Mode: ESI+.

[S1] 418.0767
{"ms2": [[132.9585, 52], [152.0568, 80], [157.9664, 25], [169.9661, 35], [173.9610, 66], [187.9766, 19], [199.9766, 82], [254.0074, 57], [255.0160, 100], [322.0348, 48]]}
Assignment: Reads as inorganic or metal-containing ion. Observed at 2.7 min.

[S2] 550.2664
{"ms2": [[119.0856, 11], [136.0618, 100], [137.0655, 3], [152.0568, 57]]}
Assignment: Small ions: 136.0618 C5H6N5+, 119.0856 C9H11+. Ranked ion formulas (unconfirmed): C29H36N5O6+ 0.15. Observed at 2.8 min.

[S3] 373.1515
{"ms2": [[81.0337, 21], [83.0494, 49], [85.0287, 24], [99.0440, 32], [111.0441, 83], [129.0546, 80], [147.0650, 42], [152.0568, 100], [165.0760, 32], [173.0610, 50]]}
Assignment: Small ions: 165.0760 C6H13O5+, 147.0650 C6H11O4+, 129.0546 C6H9O3+, 111.0441 C6H7O2+, 99.0440 C5H7O2+, 85.0287 C4H5O2+, 83.0494 C5H7O+, 81.0337 C5H5O+. Observed at 2.8 min.

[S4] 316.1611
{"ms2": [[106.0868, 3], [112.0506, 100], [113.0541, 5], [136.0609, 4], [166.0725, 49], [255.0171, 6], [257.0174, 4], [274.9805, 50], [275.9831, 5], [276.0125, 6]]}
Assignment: Small ions: 166.0725 C6H8N5O+, 112.0506 C4H6N3O+. Observed at 2.9 min.

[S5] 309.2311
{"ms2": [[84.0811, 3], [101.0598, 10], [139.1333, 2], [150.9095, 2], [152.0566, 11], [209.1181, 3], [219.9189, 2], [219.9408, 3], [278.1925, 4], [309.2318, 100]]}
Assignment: Small ions: 101.0598 C5H9O2+, 84.0811 C5H10N+. Observed at 3.1 min.

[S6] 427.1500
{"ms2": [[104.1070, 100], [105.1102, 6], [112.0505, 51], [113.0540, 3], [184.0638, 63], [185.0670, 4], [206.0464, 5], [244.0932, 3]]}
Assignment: Small ions: 112.0505 C4H6N3O+, 104.1070 C5H14NO+. Observed at 3.2 min.

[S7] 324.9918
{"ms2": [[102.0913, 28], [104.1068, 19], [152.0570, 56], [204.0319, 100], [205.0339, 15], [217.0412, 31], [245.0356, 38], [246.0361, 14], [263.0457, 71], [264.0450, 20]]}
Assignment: Losses from the precursor: SO3 to 245.0356. Small ions: 104.1068 C5H14NO+, 102.0913 C5H12NO+. Observed at 3.2 min.

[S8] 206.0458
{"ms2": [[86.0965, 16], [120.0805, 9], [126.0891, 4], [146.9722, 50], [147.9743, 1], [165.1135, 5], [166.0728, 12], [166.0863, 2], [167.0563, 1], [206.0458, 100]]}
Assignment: [M+Na]+ of C5H13NO4S, probably choline sulfate, C[N+](C)(C)CCOS(=O)(=O)[O-]. Likely class: Organic sulfuric acids and derivatives. Observed at 3.2 min.
Structure candidates for C5H13NO4S [M+Na]+, most likely first: choline sulfate, C[N+](C)(C)CCOS(=O)(=O)[O-]: 0.72; other: 0.28
Annotated peaks: 86.0965: C5H12N+; 126.0891: C5H13NNaO+ (piece *OCC[N+](C)(C)C); 146.9722: C2H4NaO4S+ loss of C3H9N; 206.0458: C5H13NNaO4S+ (precursor)

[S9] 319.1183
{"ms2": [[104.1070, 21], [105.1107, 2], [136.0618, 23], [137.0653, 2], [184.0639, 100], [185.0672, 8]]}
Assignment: Small ions: 136.0618 C5H6N5+, 104.1070 C5H14NO+. Observed at 3.2 min.

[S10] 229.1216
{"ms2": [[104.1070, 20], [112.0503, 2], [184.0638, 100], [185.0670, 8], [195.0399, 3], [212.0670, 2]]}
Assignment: Losses from the precursor: C2H7N to 184.0638. Small ions: 104.1070 C5H14NO+. Ranked ion formulas (unconfirmed): C10H18ClN4+ 0.13. Observed at 3.2 min.

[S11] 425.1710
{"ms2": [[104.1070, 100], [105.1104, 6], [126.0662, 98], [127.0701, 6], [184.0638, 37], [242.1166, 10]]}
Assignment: Small ions: 126.0662 C5H8N3O+, 104.1070 C5H14NO+. Ranked ion formulas (unconfirmed): C15H29N4O8S+ 0.08. Observed at 3.3 min.

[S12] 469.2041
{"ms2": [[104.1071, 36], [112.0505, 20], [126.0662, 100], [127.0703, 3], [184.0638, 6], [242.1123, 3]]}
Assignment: Small ions: 126.0662 C5H8N3O+, 112.0505 C4H6N3O+, 104.1071 C5H14NO+. Ranked ion formulas (unconfirmed): C19H29N6O8+ 0.16. Observed at 3.4 min.

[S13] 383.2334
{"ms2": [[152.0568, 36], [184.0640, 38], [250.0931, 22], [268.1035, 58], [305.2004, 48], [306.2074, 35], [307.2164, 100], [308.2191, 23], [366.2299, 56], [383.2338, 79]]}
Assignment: C23H31N2O3+; most likely C23H30N2O3 as [M+H]+. No structure assigned. A better scan would help confirm this. Observed at 3.4 min.
Structure candidates for C23H30N2O3 [M+H]+, most likely first: C=CC(C)(C)c1[nH]c2cccc3c2c1CC1N(C)CC(C)C(OC(C)=O)C31O (in silico): 0.14; other: 0.86
Annotated peaks: 184.0640: C11H8N2O+•; 305.2004: C21H25N2+ loss of C2H6O3; 306.2074: C18H28NO3+ loss of C5H3N; 307.2164: C21H27N2+ loss of C2H4O3; 366.2299: C23H30N2O2+•; 383.2338: C23H31N2O3+ (precursor)

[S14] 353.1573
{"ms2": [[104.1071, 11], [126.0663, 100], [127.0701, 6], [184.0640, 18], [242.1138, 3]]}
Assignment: Small ions: 126.0663 C5H8N3O+, 104.1071 C5H14NO+. Observed at 3.4 min.

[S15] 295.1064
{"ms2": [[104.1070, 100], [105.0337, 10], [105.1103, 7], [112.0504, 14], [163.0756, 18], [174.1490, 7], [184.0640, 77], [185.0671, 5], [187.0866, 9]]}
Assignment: Small ions: 174.1490 C9H20NO2+, 112.0504 C4H6N3O+, 104.1070 C5H14NO+. Observed at 3.4 min.

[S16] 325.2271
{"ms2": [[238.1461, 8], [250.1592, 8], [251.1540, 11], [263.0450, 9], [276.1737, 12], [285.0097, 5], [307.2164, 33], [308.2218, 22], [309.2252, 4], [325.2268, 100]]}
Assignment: Losses from the precursor: H2O to 307.2164. Observed at 3.4 min.

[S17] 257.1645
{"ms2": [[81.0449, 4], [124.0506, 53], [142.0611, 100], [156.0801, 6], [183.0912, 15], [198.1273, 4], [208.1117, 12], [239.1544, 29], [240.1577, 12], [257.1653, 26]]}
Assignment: Ion formula probably C16H21N2O+. A better scan would help confirm this. Much of the strong signal is not assigned to this ion. Observed at 3.6 min.

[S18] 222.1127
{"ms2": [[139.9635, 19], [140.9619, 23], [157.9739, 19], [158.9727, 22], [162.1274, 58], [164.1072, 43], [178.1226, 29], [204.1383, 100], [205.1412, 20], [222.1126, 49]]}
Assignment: Ion formula probably C12H16NO3+. This spectrum alone may not be enough to confirm it. Observed at 3.6 min.

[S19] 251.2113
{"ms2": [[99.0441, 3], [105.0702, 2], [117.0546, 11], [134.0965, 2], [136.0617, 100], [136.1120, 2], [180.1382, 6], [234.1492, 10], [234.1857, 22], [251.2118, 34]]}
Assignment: Losses from the precursor: NH3 to 234.1857. Observed at 3.6 min.

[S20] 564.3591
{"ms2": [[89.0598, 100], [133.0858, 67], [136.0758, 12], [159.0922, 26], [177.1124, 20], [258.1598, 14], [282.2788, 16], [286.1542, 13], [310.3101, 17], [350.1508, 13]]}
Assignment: [M+NH4]+ of C24H50O13, probably dodecaethylene glycol, OCCOCCOCCOCCOCCOCCOCCOCCOCCOCCOCCOCCO. Observed at 3.8 min.
Structure candidates for C24H50O13 [M+NH4]+, most likely first: dodecaethylene glycol, OCCOCCOCCOCCOCCOCCOCCOCCOCCOCCOCCOCCO: 0.76; other: 0.24
Annotated peaks: 89.0598: C4H9O2+ (piece *CCOCCO); 133.0858: C6H13O3+ (piece *CCOCCOCCO); 177.1124: C8H17O4+ (piece *CCOCCOCCOCCO); 282.2788: C18H36NO+; 310.3101: C20H40NO+

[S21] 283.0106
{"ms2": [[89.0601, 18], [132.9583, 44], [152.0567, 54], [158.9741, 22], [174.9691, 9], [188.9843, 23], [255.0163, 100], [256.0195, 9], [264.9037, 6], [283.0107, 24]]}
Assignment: Losses from the precursor: CO to 255.0163. Small ions: 89.0601 C4H9O2+. Observed at 3.8 min.

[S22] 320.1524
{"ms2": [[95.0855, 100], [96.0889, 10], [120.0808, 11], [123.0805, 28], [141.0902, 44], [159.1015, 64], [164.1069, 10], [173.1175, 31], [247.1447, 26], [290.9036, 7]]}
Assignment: Small ions: 173.1175 C9H17O3+, 164.1069 C10H14NO+, 159.1015 C8H15O3+, 123.0805 C8H11O+, 120.0808 C8H10N+, 95.0855 C7H11+. Observed at 3.8 min.

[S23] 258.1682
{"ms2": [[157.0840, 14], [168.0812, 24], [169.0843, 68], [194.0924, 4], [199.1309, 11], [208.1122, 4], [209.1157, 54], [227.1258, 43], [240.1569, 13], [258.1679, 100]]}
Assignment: Ion formula probably C16H21N2O+. The selected precursor is its M+1 isotope peak. Observed at 3.9 min.

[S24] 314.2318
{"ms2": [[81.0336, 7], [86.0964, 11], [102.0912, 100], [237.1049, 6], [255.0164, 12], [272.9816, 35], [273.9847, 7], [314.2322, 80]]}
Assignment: Small ions: 102.0912 C5H12NO+, 86.0964 C5H12N+, 81.0336 C5H5O+. Observed at 4.0 min.

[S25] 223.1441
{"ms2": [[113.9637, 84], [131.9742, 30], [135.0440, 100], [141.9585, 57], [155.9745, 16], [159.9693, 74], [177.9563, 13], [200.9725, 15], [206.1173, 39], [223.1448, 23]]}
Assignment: Ion formula probably C12H19N2O2+. Much of the strong signal is not assigned to this ion. Observed at 4.1 min.

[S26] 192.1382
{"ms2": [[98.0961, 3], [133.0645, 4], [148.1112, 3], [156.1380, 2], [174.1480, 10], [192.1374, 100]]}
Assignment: C12H18NO+; most likely C12H17NO as [M+H]+. No structure assigned. Observed at 4.1 min.

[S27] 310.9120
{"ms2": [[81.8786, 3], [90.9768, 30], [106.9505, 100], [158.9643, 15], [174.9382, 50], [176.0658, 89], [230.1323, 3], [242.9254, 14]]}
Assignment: Reads as inorganic or metal-containing ion. Observed at 4.6 min.

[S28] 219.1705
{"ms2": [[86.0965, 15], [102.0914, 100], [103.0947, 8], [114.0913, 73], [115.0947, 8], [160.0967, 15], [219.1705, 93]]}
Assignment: Ion formula probably C10H23N2O3+. Observed at 4.8 min.
Annotated peaks: 86.0965: C5H12N+; 102.0914: C5H12NO+; 114.0913: C6H12NO+; 160.0967: C7H14NO3+ loss of C3H9N; 219.1705: C10H23N2O3+ (precursor)

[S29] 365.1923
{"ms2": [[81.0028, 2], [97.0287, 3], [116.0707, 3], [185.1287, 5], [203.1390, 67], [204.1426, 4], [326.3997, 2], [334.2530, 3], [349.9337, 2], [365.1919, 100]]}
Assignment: Losses from the precursor: C6H10O5 to 203.1390. Ranked ion formulas (unconfirmed): C15H29N2O8+ 0.51. If C15H29N2O8+: peaks explained: 203.1390 C9H19N2O3+, 185.1287 C9H17N2O2+, 116.0707 C5H10NO2+, 97.0287 C5H5O2+. Observed at 5.1 min.

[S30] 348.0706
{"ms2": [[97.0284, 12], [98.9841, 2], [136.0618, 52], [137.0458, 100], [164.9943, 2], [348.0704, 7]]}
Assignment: [M+H]+ of C10H14N5O7P, probably adenosine 5'-monophosphate, Nc1ncnc2c1ncn2C1OC(COP(=O)(O)O)C(O)C1O. Likely class: Purine nucleotides. Observed at 5.2 min.
Structure candidates for C10H14N5O7P [M+H]+, most likely first: adenosine 5'-monophosphate, Nc1ncnc2c1ncn2C1OC(COP(=O)(O)O)C(O)C1O: 0.73; 2'-Adenylic acid, Nc1ncnc2c1ncn2C1OC(CO)C(O)C1OP(=O)(O)O: 0.04; 3'-AMP, Nc1ncnc2c1ncn2C1OC(CO)C(OP(=O)(O)O)C1O: 0.03; other: 0.20
Annotated peaks: 97.0284: C5H5O2+; 136.0618: C5H6N5+ protonated adenine; 137.0458: C5H5N4O+; 348.0704: C10H15N5O7P+ (precursor)

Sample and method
Species: Homo sapiens
Mass spectrometer: Q Exactive
Preparation in this study: Methanol sputum extracts re-extracted with water/methanol 4:1, centrifuged; Vanquish UHPLC, Kinetex HILIC column, Q Exactive, positive mode, DDA MS/MS.
Treatment: tobramycin
Aspergillus reads: present
Material: sputum
Clinical group: cystic fibrosis
Extract: methanol, then water/methanol 4:1
Method: HILIC positive DDA Q Exactive
Project: HILIC LC-MS/MS of sputum from CF patients treated with tobramycin
